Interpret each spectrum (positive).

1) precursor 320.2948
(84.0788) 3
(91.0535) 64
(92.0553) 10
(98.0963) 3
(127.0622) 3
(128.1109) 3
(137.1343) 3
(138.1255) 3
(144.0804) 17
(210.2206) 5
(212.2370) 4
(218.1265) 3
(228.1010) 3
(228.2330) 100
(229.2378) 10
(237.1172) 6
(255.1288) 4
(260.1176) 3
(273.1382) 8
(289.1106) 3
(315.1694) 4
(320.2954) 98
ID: Composition C21H38NO+; not identified further. This scan alone may not settle the call. Retention 285 s.
Peak formulas, by exact mass: 91.0535 C7H7+; 210.2206 C14H28N+; 228.2330 C14H30NO+; 320.2954 C21H38NO+ (precursor)
Candidates for C21H38NO [M]+, with the chance of each: benzyl-(2-hydroxydodecyl)-dimethylazanium, CCCCCCCCCCC(O)C[N+](C)(C)Cc1ccccc1 (30%); something else (70%)

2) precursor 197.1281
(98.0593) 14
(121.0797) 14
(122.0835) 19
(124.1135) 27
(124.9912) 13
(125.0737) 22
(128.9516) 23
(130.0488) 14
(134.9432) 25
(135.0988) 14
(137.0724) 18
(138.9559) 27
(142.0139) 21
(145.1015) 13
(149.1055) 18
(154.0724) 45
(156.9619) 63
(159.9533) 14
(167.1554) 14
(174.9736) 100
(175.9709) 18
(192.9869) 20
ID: Best ion formula, uncertain: C10H17N2O2+. Some main peaks are unassigned, so the spectrum may be mixed. Retention 287 s.

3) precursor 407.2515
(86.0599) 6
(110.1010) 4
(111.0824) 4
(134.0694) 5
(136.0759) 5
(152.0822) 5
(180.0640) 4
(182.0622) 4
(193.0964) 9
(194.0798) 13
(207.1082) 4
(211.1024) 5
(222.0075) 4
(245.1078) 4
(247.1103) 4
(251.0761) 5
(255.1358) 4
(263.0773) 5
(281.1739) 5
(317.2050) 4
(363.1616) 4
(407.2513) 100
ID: Fragments with one fitting formula: 136.0759 C8H10NO+, 86.0599 C4H8NO+. Possible markers: 136.0759 (tyrosine immonium). Retention 288 s.

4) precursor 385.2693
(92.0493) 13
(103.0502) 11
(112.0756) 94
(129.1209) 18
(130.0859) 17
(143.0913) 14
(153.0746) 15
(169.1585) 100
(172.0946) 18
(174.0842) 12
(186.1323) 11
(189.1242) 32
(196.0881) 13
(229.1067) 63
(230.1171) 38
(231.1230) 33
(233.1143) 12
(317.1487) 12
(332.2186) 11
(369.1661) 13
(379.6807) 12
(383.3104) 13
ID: Fragments with one fitting formula: 92.0493 C6H6N+. Ranked ion formulas (unconfirmed): C20H37N2O5+ 0.40. Retention 290 s.

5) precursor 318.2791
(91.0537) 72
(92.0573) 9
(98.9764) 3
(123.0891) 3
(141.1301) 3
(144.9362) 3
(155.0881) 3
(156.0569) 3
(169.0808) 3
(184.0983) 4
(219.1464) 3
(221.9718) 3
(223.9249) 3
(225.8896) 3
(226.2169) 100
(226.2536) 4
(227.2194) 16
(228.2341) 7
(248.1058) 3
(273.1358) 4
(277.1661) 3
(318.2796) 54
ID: Ranked ion formulas (unconfirmed): C21H36NO+ 0.71. The first would be C21H35NO as [M+H]+. Under C21H36NO+: main product ions: 226.2536 C15H32N+, 226.2169 C14H28NO+, 91.0537 C7H7+. Retention 291 s.

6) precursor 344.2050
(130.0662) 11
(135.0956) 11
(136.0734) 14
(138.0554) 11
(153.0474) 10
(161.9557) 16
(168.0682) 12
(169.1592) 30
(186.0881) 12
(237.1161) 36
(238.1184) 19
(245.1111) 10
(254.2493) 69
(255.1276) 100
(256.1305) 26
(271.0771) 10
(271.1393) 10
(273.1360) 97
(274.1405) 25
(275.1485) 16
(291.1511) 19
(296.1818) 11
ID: Fragments with one fitting formula: 169.1592 C11H21O+, 138.0554 C7H8NO2+. Retention 293 s.

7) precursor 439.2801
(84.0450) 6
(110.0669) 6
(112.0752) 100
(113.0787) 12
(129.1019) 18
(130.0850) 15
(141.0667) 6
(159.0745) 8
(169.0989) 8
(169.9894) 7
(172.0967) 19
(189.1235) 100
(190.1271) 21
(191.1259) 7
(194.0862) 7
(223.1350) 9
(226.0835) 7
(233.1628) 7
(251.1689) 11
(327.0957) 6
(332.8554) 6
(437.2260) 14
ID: Best ion formula, uncertain: C23H39N2O6+. Retention 295 s.
Peak formulas, by exact mass: 84.0450 C4H6NO+; 112.0752 C6H10NO+; 129.1019 C6H13N2O+; 141.0667 C6H9N2O2+; 172.0967 C8H14NO3+; 189.1235 C8H17N2O3+

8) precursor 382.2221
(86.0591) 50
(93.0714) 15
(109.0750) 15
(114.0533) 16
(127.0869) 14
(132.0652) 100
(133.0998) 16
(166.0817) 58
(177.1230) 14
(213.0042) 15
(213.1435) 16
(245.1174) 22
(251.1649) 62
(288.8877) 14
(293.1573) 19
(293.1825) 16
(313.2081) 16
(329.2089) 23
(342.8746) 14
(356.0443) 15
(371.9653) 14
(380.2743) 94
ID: Composition C20H32NO6+; not identified further. Some main peaks are unassigned, so the spectrum may be mixed. Retention 296 s.

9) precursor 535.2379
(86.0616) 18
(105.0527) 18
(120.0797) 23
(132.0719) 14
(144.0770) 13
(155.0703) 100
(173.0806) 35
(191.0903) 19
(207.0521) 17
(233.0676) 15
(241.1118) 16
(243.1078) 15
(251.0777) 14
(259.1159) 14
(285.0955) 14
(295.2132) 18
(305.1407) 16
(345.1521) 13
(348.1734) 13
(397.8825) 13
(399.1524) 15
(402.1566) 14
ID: Fragments with one fitting formula: 155.0703 C8H11O3+. Retention 300 s.

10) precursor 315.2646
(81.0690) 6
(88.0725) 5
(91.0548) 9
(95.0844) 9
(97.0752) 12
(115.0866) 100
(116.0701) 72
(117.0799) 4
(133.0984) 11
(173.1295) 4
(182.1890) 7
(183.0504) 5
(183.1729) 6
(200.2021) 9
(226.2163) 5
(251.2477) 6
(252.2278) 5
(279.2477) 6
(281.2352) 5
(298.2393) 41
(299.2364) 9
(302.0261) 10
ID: Likely Ornithine-C12:0, CCCCCCCCCCCC(=O)NC(CCCN)C(=O)O or a close isomer (C17H34N2O3, [M+H]+). Likely class: Carboxylic acids and derivatives. Retention 300 s.
Peak formulas, by exact mass: 81.0690 C6H9+; 91.0548 C7H7+; 95.0844 C7H11+; 97.0752 C5H9N2+; 115.0866 C5H11N2O+; 116.0701 C5H10NO2+; 182.1890 C12H24N+; 226.2163 C14H28NO+; 251.2477 C16H31N2+
Candidates for C17H34N2O3 [M+H]+, with the chance of each: Ornithine-C12:0, CCCCCCCCCCCC(=O)NC(CCCN)C(=O)O (43%); something else (57%)

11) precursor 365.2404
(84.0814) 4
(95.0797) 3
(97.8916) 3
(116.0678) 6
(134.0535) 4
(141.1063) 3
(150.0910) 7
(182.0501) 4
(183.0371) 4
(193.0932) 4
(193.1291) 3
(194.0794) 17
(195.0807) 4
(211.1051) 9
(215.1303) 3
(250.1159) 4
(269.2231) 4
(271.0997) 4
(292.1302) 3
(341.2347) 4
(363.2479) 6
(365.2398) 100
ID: Composition C18H34N2NaO4+; not identified further. This ion alone may not settle the call. Retention 301 s.

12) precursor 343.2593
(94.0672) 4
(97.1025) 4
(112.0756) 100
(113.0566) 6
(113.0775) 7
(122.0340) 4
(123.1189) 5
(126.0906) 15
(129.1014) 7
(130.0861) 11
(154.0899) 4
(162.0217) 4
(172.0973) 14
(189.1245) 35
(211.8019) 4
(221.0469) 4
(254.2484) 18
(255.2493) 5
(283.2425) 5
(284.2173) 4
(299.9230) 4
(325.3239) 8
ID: C18H35N2O4+; most likely C18H34N2O4 as [M+H]+. No structure assigned. Retention 302 s.
Peak formulas, by exact mass: 112.0756 C6H10NO+; 126.0906 C7H12NO+; 129.1014 C6H13N2O+; 130.0861 C6H12NO2+; 172.0973 C8H14NO3+; 254.2484 C16H32NO+

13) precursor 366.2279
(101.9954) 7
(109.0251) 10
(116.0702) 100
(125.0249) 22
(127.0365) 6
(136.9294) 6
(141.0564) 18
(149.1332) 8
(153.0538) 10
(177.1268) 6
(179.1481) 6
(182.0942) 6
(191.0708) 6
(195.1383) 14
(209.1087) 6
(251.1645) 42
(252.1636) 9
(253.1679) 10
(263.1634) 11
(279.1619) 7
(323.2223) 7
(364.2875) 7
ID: Best ion formula, uncertain: C20H32NO5+. Retention 305 s.
Peak formulas, by exact mass: 116.0702 C5H10NO2+; 141.0564 C10H7N+•; 149.1332 C11H17+; 153.0538 C8H9O3+; 177.1268 C12H17O+; 191.0708 C11H11O3+; 195.1383 C12H19O2+; 251.1645 C15H23O3+; 263.1634 C16H23O3+; 323.2223 C19H31O4+

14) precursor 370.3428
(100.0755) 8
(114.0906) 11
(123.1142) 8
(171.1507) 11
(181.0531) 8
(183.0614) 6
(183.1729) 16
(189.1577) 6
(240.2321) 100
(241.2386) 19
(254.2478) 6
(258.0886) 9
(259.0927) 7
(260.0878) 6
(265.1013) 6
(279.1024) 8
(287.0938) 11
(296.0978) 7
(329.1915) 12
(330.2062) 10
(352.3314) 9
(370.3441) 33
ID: Best ion formula, uncertain: C21H44N3O2+. Retention 312 s.
Peak formulas, by exact mass: 100.0755 C5H10NO+; 114.0906 C6H12NO+; 240.2321 C15H30NO+; 254.2478 C16H32NO+; 352.3314 C21H42N3O+; 370.3441 C21H44N3O2+ (precursor)

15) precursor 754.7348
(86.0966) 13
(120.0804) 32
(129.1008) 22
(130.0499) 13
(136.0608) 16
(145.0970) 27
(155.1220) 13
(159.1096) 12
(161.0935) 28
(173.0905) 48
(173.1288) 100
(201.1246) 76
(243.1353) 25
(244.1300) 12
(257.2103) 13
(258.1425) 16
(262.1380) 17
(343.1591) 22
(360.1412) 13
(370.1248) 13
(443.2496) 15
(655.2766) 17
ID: Fragments with one fitting formula: 145.0970 C6H13N2O2+, 130.0499 C5H8NO3+, 120.0804 C8H10N+, 86.0966 C5H12N+. Possible markers: 120.0804 (phenylalanine immonium). Retention 313 s.

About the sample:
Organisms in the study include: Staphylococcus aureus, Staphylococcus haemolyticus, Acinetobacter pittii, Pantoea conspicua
Acquired on: maXis
Material: bacterial isolate extract
Method: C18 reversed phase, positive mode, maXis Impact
Extract: 50% methanol
Title: Metabolome vs Metagenome Project
Tags: Bacteria, ISS
